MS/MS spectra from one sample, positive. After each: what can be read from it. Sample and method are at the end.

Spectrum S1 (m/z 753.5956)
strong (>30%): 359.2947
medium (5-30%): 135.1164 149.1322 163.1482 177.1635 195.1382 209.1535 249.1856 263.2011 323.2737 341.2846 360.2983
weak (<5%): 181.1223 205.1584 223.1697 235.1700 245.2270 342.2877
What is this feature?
Composition C48H81O6+; not identified further. Retention 6.6 min.

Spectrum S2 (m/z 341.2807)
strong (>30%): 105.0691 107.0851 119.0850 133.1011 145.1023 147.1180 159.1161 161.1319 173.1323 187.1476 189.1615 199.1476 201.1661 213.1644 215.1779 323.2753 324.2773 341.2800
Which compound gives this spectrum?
Likely formula C24H40O3 ([M+H-2H2O]+, ion C24H37O+). Retention 6.7 min.

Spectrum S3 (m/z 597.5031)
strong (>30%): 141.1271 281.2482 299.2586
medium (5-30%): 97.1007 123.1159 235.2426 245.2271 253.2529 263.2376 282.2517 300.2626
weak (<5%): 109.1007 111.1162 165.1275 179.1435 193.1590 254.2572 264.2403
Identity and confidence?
Best ion formula, uncertain: C36H69O6+. Another ion of the same compound would help confirm this. Retention 7.5 min.

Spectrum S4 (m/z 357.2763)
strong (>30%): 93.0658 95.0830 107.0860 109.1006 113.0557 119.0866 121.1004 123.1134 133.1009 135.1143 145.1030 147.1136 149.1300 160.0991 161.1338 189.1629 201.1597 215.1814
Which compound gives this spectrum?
Composition C24H37O2+; not identified further. Retention 7.7 min.

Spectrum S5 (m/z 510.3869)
strong (>30%): 104.1068 [C5H14NO+] 184.0737 [C5H15NO4P+]
medium (5-30%): 98.9844 [H4O4P+] 105.1103 125.0011 155.0120 185.0784 510.3871 [precursor]
weak (<5%): 111.0838 125.0579 145.1059 163.1554 166.0662 177.0927 240.1000 256.2625 [C16H34NO+] 283.2732 430.2412
Identity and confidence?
Best ion formula, uncertain: C26H57NO6P+. The call may need more than this one scan. Retention 7.4 min.

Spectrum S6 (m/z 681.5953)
strong (>30%): 109.1008 [C8H13+] 121.1007 [C9H13+] 135.1160 [C10H15+] 161.1322 [C12H17+] 175.1480 [C13H19+] 287.2740 305.2838 [C21H37O+] 323.2955
medium (5-30%): 95.0843 [C7H11+] 107.0851 [C8H11+] 123.1160 [C9H15+] 133.1003 [C10H13+] 147.1173 [C11H15+] 149.1322 [C11H17+] 191.1795 [C14H23+] 205.1952 [C15H25+] 324.2979 355.2161
Annotation?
Composition C42H81O6+; not identified further. Retention 7.6 min.
Candidates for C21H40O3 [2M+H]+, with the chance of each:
- henicosa-12,15-diene-1,2,4-triol, CCCCCC=CCC=CCCCCCCCC(O)CC(O)CO, p=30%
- henicosa-12,15-diene-1,2,3-triol, CCCCCC=CCC=CCCCCCCCCC(O)C(O)CO, p=5%
- other, p=65%

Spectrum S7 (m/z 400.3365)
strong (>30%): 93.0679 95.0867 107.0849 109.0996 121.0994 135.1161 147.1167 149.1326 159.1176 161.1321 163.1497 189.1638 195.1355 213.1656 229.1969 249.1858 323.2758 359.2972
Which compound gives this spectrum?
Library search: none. No formula scored well. Low-mass fragments fit 161.1321 C12H17+, 149.1326 C11H17+, 147.1167 C11H15+, 135.1161 C10H15+, 107.0849 C8H11+. Retention 6.7 min.

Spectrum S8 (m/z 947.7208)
strong (>30%): 484.3536 [C31H48O4+•] 485.3587 [C29H50NaO4+]
medium (5-30%): 486.3632
weak (<5%): 321.2750 483.3454 487.3655
Identity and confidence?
Best ion formula, uncertain: C58H100NaO8+. Another ion of the same compound would help confirm this. Retention 7.6 min.

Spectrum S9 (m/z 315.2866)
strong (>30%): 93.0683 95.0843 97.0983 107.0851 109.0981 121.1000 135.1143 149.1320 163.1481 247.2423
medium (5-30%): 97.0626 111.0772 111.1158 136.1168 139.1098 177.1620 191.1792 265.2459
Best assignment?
Best ion formula, uncertain: C19H39O3+. Another ion of the same compound would help confirm this. Much of the strong signal is not assigned to this ion. Retention 9.3 min.

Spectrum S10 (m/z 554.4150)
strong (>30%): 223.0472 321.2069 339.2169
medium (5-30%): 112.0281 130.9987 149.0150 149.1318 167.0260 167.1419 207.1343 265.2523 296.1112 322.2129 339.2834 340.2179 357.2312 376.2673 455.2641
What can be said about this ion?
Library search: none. No formula scored well. Low-mass fragments fit 149.1318 C11H17+. Retention 9.2 min.

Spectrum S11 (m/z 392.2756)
strong (>30%): 136.0381 [C7H6NO2+] 392.2784 [precursor]
medium (5-30%): 108.0432 [C6H6NO+] 110.0581 137.0413 154.0493 [C7H8NO3+] 239.2358 [C16H31O+] 348.2891 [C22H38NO2+] 374.2668 [C23H36NO3+]
weak (<5%): 95.0843 109.1008 138.0540 164.0334 234.1138 248.1288 375.2728
Best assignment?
[M+H]+ of C23H37NO4; probably 5-(hexadecanoylamino)-2-hydroxybenzoic acid, CCCCCCCCCCCCCCCC(=O)Nc1ccc(O)c(C(=O)O)c1 or a near isomer. Retention 9.5 min.
Candidates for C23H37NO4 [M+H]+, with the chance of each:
- 5-(hexadecanoylamino)-2-hydroxybenzoic acid, CCCCCCCCCCCCCCCC(=O)Nc1ccc(O)c(C(=O)O)c1, p=75%
- other, p=25%

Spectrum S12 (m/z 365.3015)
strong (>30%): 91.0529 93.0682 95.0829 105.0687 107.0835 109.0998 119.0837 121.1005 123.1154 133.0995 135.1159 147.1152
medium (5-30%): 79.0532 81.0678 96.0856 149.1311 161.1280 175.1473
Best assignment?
Best ion formula, uncertain: C23H41O3+. Another ion of the same compound would help confirm this. Retention 9.0 min.

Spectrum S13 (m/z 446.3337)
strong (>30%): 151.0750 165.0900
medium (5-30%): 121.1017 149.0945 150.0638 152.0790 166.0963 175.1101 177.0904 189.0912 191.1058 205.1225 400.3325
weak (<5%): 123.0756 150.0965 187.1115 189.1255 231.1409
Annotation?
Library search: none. Candidate ion formulas, none certain: C26H44N3O3+, score 0.51. The first would be C26H43N3O3 as [M+H]+. Under C26H44N3O3+: assigned ions: 400.3325 C25H42N3O+, 205.1225 C13H17O2+, 191.1058 C12H15O2+, 189.0912 C12H13O2+, 177.0904 C11H13O2+, 165.0900 C10H13O2+, 151.0750 C9H11O2+, 121.1017 C9H13+. Retention 10.0 min.

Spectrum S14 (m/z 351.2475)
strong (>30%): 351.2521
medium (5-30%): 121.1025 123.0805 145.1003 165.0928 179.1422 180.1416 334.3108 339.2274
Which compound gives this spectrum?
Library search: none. No formula scored well. Low-mass fragments fit 145.1003 C11H13+, 123.0805 C8H11O+. Retention 7.1 min.

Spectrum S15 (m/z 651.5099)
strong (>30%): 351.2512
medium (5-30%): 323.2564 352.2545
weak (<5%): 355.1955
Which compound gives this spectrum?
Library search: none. Candidate ion formulas, none certain: C34H71N2O9+, score 0.12. Retention 7.1 min.

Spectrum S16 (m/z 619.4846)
strong (>30%): 321.2405 [C20H33O3+]
medium (5-30%): 322.2440
weak (<5%): 323.2468 540.0082
Identity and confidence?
Best ion formula, uncertain: C36H68NaO6+. Retention 7.5 min.

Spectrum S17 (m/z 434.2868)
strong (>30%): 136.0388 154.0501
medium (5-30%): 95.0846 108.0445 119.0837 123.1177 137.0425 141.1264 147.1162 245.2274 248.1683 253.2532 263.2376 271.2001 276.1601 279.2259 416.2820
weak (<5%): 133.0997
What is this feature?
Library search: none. No formula scored well. Low-mass fragments fit 147.1162 C11H15+, 108.0445 C6H6NO+, 95.0846 C7H11+. Retention 7.4 min.

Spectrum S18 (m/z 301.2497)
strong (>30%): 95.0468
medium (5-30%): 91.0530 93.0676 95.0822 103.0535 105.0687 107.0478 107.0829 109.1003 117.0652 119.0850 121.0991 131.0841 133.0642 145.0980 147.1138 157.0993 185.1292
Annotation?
Composition C21H33O+; not identified further. Another ion of the same compound would help confirm this. Much of the strong signal is not assigned to this ion. Retention 8.7 min.

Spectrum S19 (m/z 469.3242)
strong (>30%): 187.0359 [C9H8NaO3+]
medium (5-30%): 188.0387 469.3285 [precursor]
Identity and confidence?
Best ion formula, uncertain: C28H46NaO4+. Another ion of the same compound would help confirm this. Retention 9.9 min.

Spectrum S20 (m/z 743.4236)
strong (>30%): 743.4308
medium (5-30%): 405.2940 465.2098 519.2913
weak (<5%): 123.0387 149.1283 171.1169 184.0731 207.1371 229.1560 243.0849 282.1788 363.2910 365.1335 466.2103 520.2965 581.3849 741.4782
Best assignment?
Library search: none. No formula scored well. Low-mass fragments fit 171.1169 C13H15+, 149.1283 C6H17N2O2+. Retention 8.9 min.

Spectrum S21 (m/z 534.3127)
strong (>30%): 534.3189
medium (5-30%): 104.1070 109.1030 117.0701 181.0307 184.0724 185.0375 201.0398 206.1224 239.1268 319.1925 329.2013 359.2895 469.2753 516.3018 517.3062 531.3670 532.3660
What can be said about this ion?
Best ion formula, uncertain: C26H49NO8P+. This scan alone may not settle the call. Retention 6.7 min.

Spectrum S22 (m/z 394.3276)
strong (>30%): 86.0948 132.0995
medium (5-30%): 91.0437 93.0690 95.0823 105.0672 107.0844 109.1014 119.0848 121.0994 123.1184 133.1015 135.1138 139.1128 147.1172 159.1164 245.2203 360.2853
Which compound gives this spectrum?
Composition C24H44NO3+; not identified further. This scan alone may not settle the call. Much of the strong signal is not assigned to this ion. Retention 9.2 min.

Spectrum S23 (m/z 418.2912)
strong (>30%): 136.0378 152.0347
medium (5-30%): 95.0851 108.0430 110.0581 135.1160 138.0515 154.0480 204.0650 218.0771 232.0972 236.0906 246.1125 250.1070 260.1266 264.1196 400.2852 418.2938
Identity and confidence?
Best ion formula, uncertain: C25H40NO4+. The call may need more than this one scan. Retention 9.8 min.

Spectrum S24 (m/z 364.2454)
strong (>30%): 136.0389 [C7H6NO2+]
medium (5-30%): 108.0435 [C6H6NO+] 109.0264 110.0574 133.1020 153.1236 154.0490 [C7H8NO3+] 164.0338 [C8H6NO3+] 211.2051 [C14H27O+] 320.2508 346.2372 [C21H32NO3+] 364.2485 [precursor]
What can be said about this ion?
[M+H]+ of C21H33NO4; a weak lead is 2-hydroxy-5-(tetradecanoylamino)benzoic acid, CCCCCCCCCCCCCC(=O)Nc1ccc(O)c(C(=O)O)c1 or something close to it. Retention 8.0 min.
Candidates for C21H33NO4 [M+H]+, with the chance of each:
- 2-hydroxy-5-(tetradecanoylamino)benzoic acid, CCCCCCCCCCCCCC(=O)Nc1ccc(O)c(C(=O)O)c1, p=62%
- other, p=38%

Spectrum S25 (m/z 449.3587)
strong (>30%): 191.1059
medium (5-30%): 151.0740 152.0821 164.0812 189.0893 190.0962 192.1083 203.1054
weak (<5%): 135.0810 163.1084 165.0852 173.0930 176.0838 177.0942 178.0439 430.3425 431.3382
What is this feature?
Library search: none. Candidate ion formulas, none certain: C28H49O4+, score 0.33. Retention 7.9 min.

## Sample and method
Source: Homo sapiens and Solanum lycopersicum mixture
MS platform: maXis
Run details: material: mixture of human serum (NIST SRM 1950), human fecal extracts and tomato seedling extract; serum percent: 20; extract: 70/30 methanol/water, SPE Oasis HLB
Dataset: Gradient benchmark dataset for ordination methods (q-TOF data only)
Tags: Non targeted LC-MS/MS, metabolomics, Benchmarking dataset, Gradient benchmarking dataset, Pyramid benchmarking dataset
